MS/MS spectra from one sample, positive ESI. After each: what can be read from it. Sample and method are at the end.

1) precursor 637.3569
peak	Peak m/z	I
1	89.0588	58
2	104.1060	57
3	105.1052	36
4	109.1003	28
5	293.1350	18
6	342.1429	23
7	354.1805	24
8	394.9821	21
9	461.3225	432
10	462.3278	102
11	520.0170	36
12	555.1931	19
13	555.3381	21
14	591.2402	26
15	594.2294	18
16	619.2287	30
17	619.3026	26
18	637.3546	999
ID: Best ion formula, uncertain: C32H54NaO11+. A better scan would help confirm this. RT = 1419 s.
Peak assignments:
  637.3546 = precursor
  461.3225 = C26H46NaO5+
  293.1350 = C14H22NaO5+
  109.1003 = C8H13+
  89.0588 = C4H9O2+

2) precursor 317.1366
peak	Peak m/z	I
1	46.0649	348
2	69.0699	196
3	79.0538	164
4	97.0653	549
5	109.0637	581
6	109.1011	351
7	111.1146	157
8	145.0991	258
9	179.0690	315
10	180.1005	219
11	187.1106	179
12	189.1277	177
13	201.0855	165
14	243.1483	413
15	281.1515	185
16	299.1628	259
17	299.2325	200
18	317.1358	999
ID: Fragments with one fitting formula: 109.1011 C8H13+, 97.0653 C6H9O+, 79.0538 C6H7+, 69.0699 C5H9+, 46.0649 C2H8N+. RT = 1422 s

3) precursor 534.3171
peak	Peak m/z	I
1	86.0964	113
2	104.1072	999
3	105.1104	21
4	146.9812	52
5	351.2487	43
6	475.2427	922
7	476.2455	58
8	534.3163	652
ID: A weak lead: LPC 16:0;O, C24H50NO8P, [M+Na]+. RT = 1422 s.
Peak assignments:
  534.3163 = precursor
  475.2427 = C21H41NaO8P+ loss of C3H9N
  351.2487 = C19H36NaO4+
  146.9812 = C2H5NaO4P+
  104.1072 = C5H14NO+
  86.0964 = C5H12N+

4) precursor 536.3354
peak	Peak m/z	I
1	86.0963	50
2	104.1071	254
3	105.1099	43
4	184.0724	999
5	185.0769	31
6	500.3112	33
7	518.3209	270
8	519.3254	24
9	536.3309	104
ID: A weak lead: LPC 18:2;O, C26H50NO8P, [M+H]+. RT = 1430 s.
Peak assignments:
  536.3309 = precursor
  518.3209 = C26H49NO7P+ loss of H2O
  184.0724 = C5H15NO4P+
  104.1071 = C5H14NO+
  86.0963 = C5H12N+

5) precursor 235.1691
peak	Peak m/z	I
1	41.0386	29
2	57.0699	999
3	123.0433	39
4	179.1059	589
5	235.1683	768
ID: Likely 3,5-Ditert-butyl-4-hydroxybenzaldehyde, CC(C)(C)c1cc(C=O)cc(C(C)(C)C)c1O (C15H22O2, [M+H]+). RT = 1433 s.
Peak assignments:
  235.1683 = precursor
  179.1059 = C11H15O2+ (*c1cc(C=O)cc(C(C)(C)C)c1O)
  57.0699 = C4H9+ (*C(C)(C)C)
Structure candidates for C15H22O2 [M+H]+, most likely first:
  3,5-Ditert-butyl-4-hydroxybenzaldehyde, CC(C)(C)c1cc(C=O)cc(C(C)(C)C)c1O (0.88)
  3,5-Di-tert-butylsalicylaldehyde, CC(C)(C)c1cc(C=O)c(O)c(C(C)(C)C)c1 (0.06)
  none of these (0.06)

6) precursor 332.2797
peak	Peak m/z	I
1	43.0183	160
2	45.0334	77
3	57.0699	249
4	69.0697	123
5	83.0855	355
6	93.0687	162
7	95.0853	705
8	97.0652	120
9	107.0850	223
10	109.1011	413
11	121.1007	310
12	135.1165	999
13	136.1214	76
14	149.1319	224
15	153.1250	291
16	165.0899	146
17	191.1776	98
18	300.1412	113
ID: Ion C18H38NO4+, likely [M+NH4]+ of C18H34O4; structure open. RT = 1434 s.
Peak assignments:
  165.0899 = C10H13O2+
  149.1319 = C11H17+
  135.1165 = C10H15+
  121.1007 = C9H13+
  109.1011 = C8H13+
  107.0850 = C8H11+
  97.0652 = C6H9O+
  95.0853 = C7H11+
  93.0687 = C7H9+
  83.0855 = C6H11+
  69.0697 = C5H9+
  57.0699 = C4H9+
  45.0334 = C2H5O+
  43.0183 = C2H3O+
Structure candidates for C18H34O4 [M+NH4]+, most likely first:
  CC(C)CC(C)(C#CC(C)(CC(C)C)OCCO)OCCO (0.19)
  none of these (0.81)

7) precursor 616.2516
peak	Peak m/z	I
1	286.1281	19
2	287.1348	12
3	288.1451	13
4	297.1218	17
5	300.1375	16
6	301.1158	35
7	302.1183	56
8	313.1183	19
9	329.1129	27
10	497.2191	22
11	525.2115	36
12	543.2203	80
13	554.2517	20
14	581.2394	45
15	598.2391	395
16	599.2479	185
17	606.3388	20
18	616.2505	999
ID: Precursor loses H2O to 598.2391. Tentative formulas, best first: C33H37F3NO7+, score 0.61; C33H39NNaO9+, score 0.20. If C33H37F3NO7+: peaks explained: 598.2391 C33H35F3NO6+, 313.1183 C20H16F3+. RT = 1439 s

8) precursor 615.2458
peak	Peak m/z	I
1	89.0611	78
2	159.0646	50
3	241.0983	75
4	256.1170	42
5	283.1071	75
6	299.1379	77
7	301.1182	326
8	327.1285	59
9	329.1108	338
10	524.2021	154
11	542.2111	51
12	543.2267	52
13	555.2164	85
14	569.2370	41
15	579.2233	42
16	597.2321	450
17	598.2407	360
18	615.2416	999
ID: Ion C33H35N4O8+, likely [M+H]+ of C33H34N4O8; structure open. RT = 1440 s.
Peak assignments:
  615.2416 = precursor
  598.2407 = C33H34N4O7+•
  597.2321 = C33H33N4O7+ loss of H2O
  579.2233 = C33H31N4O6+ loss of 2 H2O
  569.2370 = C32H33N4O6+ loss of CH2O2
  543.2267 = C32H33NO7+•
  524.2021 = C27H30N3O8+ loss of C6H5N
  329.1108 = C17H17N2O5+
  327.1285 = C13H19N4O6+
  301.1182 = C16H17N2O4+
  299.1379 = C17H19N2O3+
  283.1071 = C16H15N2O3+
  256.1170 = C12H18NO5+
  241.0983 = C14H13N2O2+
  159.0646 = C7H11O4+

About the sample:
Organism or sample type: Homo sapiens
Acquired on: 6545 Q-TOF LC/MS
Project: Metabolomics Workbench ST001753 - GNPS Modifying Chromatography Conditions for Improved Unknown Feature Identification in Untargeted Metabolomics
Tags: GNPS
